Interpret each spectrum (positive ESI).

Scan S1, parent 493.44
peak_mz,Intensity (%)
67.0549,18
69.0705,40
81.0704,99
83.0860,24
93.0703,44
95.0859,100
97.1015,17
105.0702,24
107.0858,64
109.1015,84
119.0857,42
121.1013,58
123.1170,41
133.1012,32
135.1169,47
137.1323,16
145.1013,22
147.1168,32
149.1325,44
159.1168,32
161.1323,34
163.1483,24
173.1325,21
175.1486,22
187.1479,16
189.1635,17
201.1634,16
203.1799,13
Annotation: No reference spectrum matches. Formula: undetermined. Small ions: 173.1325 C13H17+, 163.1483 C12H19+, 161.1323 C12H17+, 159.1168 C12H15+, 149.1325 C11H17+, 147.1168 C11H15+, 145.1013 C11H13+, 137.1323 C10H17+, 133.1012 C10H13+, 123.1170 C9H15+, 119.0857 C9H11+, 109.1015 C8H13+, 107.0858 C8H11+, 105.0702 C8H9+, 97.1015 C7H13+, 95.0859 C7H11+, 93.0703 C7H9+, 83.0860 C6H11+, 81.0704 C6H9+. Retention 511 s.

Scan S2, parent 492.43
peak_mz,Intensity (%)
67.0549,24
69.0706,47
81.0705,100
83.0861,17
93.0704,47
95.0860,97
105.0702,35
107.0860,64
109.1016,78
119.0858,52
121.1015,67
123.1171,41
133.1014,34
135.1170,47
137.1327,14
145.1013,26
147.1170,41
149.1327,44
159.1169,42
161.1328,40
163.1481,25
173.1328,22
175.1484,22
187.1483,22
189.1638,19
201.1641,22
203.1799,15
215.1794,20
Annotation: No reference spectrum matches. Formula: undetermined. Small ions: 173.1328 C13H17+, 163.1481 C12H19+, 161.1328 C12H17+, 159.1169 C12H15+, 149.1327 C11H17+, 147.1170 C11H15+, 145.1013 C11H13+, 137.1327 C10H17+, 133.1014 C10H13+, 123.1171 C9H15+, 119.0858 C9H11+, 109.1016 C8H13+, 107.0860 C8H11+, 105.0702 C8H9+, 95.0860 C7H11+, 93.0704 C7H9+. Retention 509 s.

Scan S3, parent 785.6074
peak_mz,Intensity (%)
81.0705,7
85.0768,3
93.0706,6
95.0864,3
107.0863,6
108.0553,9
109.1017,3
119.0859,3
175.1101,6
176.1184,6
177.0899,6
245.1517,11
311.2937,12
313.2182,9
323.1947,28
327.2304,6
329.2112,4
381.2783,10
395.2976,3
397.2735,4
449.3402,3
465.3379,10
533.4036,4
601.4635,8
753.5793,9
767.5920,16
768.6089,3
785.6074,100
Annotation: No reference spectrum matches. Formula: undetermined. Small ions: 119.0859 C9H11+, 109.1017 C8H13+, 108.0553 C5H6N3+. Retention 512 s.

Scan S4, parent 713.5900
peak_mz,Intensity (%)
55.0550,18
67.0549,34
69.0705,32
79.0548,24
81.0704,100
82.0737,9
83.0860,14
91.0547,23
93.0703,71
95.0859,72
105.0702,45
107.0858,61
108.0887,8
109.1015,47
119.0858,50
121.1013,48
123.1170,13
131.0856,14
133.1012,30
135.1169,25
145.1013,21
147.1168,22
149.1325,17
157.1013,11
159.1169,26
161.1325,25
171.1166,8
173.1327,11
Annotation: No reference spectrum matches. Formula: undetermined. Small ions: 173.1327 C13H17+, 171.1166 C13H15+, 161.1325 C12H17+, 159.1169 C12H15+, 157.1013 C12H13+, 149.1325 C11H17+, 147.1168 C11H15+, 145.1013 C11H13+, 133.1012 C10H13+, 131.0856 C10H11+, 123.1170 C9H15+, 119.0858 C9H11+, 109.1015 C8H13+, 107.0858 C8H11+, 105.0702 C8H9+, 95.0859 C7H11+, 93.0703 C7H9+, 91.0547 C7H7+, 83.0860 C6H11+, 81.0704 C6H9+, 79.0548 C6H7+. Retention 516 s.

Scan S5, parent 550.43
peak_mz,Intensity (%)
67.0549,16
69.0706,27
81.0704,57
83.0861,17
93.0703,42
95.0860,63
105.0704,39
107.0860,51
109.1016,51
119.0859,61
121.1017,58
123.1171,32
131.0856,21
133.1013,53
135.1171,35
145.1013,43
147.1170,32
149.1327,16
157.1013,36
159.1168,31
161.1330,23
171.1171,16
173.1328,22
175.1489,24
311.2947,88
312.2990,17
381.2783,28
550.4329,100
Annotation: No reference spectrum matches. Formula: undetermined. Small ions: 173.1328 C13H17+, 171.1171 C13H15+, 161.1330 C12H17+, 159.1168 C12H15+, 157.1013 C12H13+, 149.1327 C11H17+, 147.1170 C11H15+, 145.1013 C11H13+, 133.1013 C10H13+, 131.0856 C10H11+, 123.1171 C9H15+, 119.0859 C9H11+, 109.1016 C8H13+, 107.0860 C8H11+, 105.0704 C8H9+, 95.0860 C7H11+, 93.0703 C7H9+. Retention 509 s.

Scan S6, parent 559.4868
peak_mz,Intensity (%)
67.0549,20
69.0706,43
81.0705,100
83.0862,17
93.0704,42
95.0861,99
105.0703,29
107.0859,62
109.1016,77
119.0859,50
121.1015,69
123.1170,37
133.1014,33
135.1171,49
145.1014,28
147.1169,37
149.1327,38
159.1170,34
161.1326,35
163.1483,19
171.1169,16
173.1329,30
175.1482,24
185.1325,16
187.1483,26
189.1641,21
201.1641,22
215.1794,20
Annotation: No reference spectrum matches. Formula: undetermined. Small ions: 173.1329 C13H17+, 171.1169 C13H15+, 163.1483 C12H19+, 161.1326 C12H17+, 159.1170 C12H15+, 149.1327 C11H17+, 147.1169 C11H15+, 145.1014 C11H13+, 133.1014 C10H13+, 123.1170 C9H15+, 119.0859 C9H11+, 109.1016 C8H13+, 107.0859 C8H11+, 105.0703 C8H9+, 95.0861 C7H11+, 93.0704 C7H9+. Retention 517 s.

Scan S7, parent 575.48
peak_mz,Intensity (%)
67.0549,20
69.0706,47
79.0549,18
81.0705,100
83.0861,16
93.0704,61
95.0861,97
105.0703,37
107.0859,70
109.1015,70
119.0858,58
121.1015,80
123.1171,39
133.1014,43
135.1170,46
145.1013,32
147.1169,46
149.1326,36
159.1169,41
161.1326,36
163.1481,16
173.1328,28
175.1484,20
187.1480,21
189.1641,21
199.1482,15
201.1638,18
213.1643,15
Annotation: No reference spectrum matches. Formula: undetermined. Small ions: 173.1328 C13H17+, 163.1481 C12H19+, 161.1326 C12H17+, 159.1169 C12H15+, 149.1326 C11H17+, 147.1169 C11H15+, 145.1013 C11H13+, 133.1014 C10H13+, 123.1171 C9H15+, 119.0858 C9H11+, 109.1015 C8H13+, 107.0859 C8H11+, 105.0703 C8H9+, 95.0861 C7H11+, 93.0704 C7H9+, 83.0861 C6H11+. Retention 507 s.

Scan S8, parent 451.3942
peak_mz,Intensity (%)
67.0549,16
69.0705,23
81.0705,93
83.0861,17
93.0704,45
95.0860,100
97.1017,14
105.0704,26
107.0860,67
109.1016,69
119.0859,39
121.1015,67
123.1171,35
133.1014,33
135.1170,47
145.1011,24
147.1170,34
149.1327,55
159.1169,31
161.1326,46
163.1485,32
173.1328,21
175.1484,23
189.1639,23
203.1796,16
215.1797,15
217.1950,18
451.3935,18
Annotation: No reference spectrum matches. Formula: undetermined. Small ions: 173.1328 C13H17+, 163.1485 C12H19+, 161.1326 C12H17+, 159.1169 C12H15+, 149.1327 C11H17+, 147.1170 C11H15+, 145.1011 C11H13+, 133.1014 C10H13+, 123.1171 C9H15+, 119.0859 C9H11+, 109.1016 C8H13+, 107.0860 C8H11+, 105.0704 C8H9+, 97.1017 C7H13+, 95.0860 C7H11+, 93.0704 C7H9+. Retention 508 s.

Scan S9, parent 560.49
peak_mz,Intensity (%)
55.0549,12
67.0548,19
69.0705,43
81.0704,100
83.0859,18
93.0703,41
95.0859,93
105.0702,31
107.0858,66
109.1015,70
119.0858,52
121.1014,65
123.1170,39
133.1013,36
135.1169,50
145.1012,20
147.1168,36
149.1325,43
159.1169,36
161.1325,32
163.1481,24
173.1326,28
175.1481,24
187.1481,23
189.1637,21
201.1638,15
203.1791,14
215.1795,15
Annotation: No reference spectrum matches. Formula: undetermined. Small ions: 173.1326 C13H17+, 163.1481 C12H19+, 161.1325 C12H17+, 159.1169 C12H15+, 149.1325 C11H17+, 147.1168 C11H15+, 145.1012 C11H13+, 133.1013 C10H13+, 123.1170 C9H15+, 119.0858 C9H11+, 109.1015 C8H13+, 107.0858 C8H11+, 105.0702 C8H9+, 95.0859 C7H11+, 93.0703 C7H9+, 83.0859 C6H11+, 81.0704 C6H9+. Retention 513 s.

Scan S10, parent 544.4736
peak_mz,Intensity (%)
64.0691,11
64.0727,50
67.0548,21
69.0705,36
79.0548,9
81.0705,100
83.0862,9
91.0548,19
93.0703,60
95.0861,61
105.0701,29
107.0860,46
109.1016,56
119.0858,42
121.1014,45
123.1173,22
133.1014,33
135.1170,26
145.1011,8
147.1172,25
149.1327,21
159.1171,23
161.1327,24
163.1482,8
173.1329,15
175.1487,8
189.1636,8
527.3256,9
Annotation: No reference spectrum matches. Formula: undetermined. Small ions: 173.1329 C13H17+, 163.1482 C12H19+, 161.1327 C12H17+, 159.1171 C12H15+, 149.1327 C11H17+, 147.1172 C11H15+, 145.1011 C11H13+, 133.1014 C10H13+, 123.1173 C9H15+, 119.0858 C9H11+, 109.1016 C8H13+, 107.0860 C8H11+, 105.0701 C8H9+, 95.0861 C7H11+, 93.0703 C7H9+, 91.0548 C7H7+. Retention 509 s.

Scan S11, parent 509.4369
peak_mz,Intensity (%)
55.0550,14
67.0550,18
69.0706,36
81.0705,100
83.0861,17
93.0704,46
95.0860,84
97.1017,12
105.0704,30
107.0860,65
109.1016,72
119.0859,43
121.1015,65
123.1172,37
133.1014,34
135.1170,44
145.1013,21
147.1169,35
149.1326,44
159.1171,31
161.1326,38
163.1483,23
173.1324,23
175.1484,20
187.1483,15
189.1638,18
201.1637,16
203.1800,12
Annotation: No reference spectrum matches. Formula: undetermined. Small ions: 173.1324 C13H17+, 163.1483 C12H19+, 161.1326 C12H17+, 159.1171 C12H15+, 149.1326 C11H17+, 147.1169 C11H15+, 145.1013 C11H13+, 133.1014 C10H13+, 123.1172 C9H15+, 119.0859 C9H11+, 109.1016 C8H13+, 107.0860 C8H11+, 105.0704 C8H9+, 97.1017 C7H13+, 95.0860 C7H11+, 93.0704 C7H9+. Retention 509 s.

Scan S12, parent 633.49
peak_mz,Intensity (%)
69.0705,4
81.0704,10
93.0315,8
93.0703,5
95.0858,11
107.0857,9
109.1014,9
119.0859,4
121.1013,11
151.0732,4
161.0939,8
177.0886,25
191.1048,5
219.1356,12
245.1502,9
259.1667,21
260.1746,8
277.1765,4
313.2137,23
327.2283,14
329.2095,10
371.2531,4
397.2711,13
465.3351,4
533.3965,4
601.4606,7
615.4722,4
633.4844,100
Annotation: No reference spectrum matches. Formula: undetermined. Small ions: 119.0859 C9H11+, 109.1014 C8H13+, 107.0857 C8H11+, 95.0858 C7H11+, 93.0703 C7H9+, 81.0704 C6H9+. Retention 514 s.

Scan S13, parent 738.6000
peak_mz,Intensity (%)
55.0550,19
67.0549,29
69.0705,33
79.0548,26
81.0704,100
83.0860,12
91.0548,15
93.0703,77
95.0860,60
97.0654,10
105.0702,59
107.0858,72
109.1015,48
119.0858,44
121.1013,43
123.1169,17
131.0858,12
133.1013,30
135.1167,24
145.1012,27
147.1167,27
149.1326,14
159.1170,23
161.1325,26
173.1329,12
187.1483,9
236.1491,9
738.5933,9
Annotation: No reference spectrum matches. Formula: undetermined. Small ions: 173.1329 C13H17+, 161.1325 C12H17+, 159.1170 C12H15+, 149.1326 C11H17+, 147.1167 C11H15+, 145.1012 C11H13+, 133.1013 C10H13+, 131.0858 C10H11+, 123.1169 C9H15+, 119.0858 C9H11+, 109.1015 C8H13+, 107.0858 C8H11+, 105.0702 C8H9+, 97.0654 C6H9O+, 95.0860 C7H11+, 93.0703 C7H9+, 83.0860 C6H11+, 81.0704 C6H9+. Retention 515 s.

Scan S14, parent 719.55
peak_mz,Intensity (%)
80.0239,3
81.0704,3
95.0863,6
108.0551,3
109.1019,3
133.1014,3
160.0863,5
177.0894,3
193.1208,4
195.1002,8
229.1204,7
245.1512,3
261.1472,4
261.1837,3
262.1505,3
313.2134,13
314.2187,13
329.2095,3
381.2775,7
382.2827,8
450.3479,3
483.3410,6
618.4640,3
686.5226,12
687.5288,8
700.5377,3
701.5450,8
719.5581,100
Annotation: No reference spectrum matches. Formula: undetermined. Small ions: 133.1014 C10H13+, 81.0704 C6H9+, 80.0239 C3H2N3+. Retention 517 s.

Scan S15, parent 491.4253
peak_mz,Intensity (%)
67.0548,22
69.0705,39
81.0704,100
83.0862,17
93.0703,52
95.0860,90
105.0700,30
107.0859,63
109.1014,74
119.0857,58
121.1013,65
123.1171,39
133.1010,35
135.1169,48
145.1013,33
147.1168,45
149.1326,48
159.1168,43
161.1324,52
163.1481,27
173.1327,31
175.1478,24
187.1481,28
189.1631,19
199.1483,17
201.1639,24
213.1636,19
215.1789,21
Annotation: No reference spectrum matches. Formula: undetermined. Small ions: 173.1327 C13H17+, 163.1481 C12H19+, 161.1324 C12H17+, 159.1168 C12H15+, 149.1326 C11H17+, 147.1168 C11H15+, 145.1013 C11H13+, 133.1010 C10H13+, 123.1171 C9H15+, 119.0857 C9H11+, 109.1014 C8H13+, 107.0859 C8H11+, 105.0700 C8H9+, 95.0860 C7H11+, 93.0703 C7H9+, 81.0704 C6H9+. Retention 511 s.

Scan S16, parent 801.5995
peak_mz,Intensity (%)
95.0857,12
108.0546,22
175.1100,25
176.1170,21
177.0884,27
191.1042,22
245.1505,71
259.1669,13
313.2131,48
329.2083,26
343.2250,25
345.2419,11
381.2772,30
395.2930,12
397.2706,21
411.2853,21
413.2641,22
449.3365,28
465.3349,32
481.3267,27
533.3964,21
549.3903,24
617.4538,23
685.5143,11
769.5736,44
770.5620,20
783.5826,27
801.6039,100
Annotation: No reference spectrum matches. Formula: undetermined. Small ions: 95.0857 C7H11+. Retention 506 s.

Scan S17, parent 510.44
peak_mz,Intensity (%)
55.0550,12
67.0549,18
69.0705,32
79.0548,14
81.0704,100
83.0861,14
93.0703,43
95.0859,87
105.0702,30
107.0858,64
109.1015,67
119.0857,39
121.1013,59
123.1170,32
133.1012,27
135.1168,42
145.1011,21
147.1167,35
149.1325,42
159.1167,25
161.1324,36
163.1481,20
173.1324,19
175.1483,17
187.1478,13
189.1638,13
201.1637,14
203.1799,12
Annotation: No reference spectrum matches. Formula: undetermined. Small ions: 173.1324 C13H17+, 163.1481 C12H19+, 161.1324 C12H17+, 159.1167 C12H15+, 149.1325 C11H17+, 147.1167 C11H15+, 145.1011 C11H13+, 133.1012 C10H13+, 123.1170 C9H15+, 119.0857 C9H11+, 109.1015 C8H13+, 107.0858 C8H11+, 105.0702 C8H9+, 95.0859 C7H11+, 93.0703 C7H9+, 83.0861 C6H11+, 81.0704 C6H9+, 79.0548 C6H7+. Retention 510 s.

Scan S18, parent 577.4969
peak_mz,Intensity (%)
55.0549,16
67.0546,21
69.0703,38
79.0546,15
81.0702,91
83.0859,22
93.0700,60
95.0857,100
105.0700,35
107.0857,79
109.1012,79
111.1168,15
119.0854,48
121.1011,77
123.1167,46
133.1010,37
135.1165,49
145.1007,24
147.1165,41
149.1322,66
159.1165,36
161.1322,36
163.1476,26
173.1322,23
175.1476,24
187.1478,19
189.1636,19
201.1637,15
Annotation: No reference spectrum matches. Formula: undetermined. Small ions: 173.1322 C13H17+, 161.1322 C12H17+, 149.1322 C11H17+, 147.1165 C11H15+, 133.1010 C10H13+, 123.1167 C9H15+, 119.0854 C9H11+, 111.1168 C8H15+, 109.1012 C8H13+, 107.0857 C8H11+, 105.0700 C8H9+, 95.0857 C7H11+, 93.0700 C7H9+, 83.0859 C6H11+, 81.0702 C6H9+, 79.0546 C6H7+, 69.0703 C5H9+, 67.0546 C5H7+. Retention 507 s.

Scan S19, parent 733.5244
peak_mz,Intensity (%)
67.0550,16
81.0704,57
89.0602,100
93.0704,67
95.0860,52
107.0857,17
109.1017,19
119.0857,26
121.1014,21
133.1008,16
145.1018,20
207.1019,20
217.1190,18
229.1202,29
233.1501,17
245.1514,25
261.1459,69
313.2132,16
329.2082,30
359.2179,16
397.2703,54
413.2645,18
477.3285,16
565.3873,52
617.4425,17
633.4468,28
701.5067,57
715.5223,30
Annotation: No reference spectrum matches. Formula: undetermined. Small ions: 119.0857 C9H11+, 109.1017 C8H13+, 107.0857 C8H11+, 95.0860 C7H11+, 93.0704 C7H9+, 89.0602 C4H9O2+, 81.0704 C6H9+. Retention 516 s.

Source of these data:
Organism: Euphorbiaceae
Acquired on: Q-Exactive Plus
Preparation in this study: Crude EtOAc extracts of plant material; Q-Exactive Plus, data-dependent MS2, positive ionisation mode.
Sample metadata: method: Q-Exactive Plus, ddMS2, positive mode; extract: ethyl acetate; material: plant crude extract; setting: New Caledonia
Title: New Caledonian Euphorbiaceae part1
Tags: euphorbiaceae, new-caledonia
Repository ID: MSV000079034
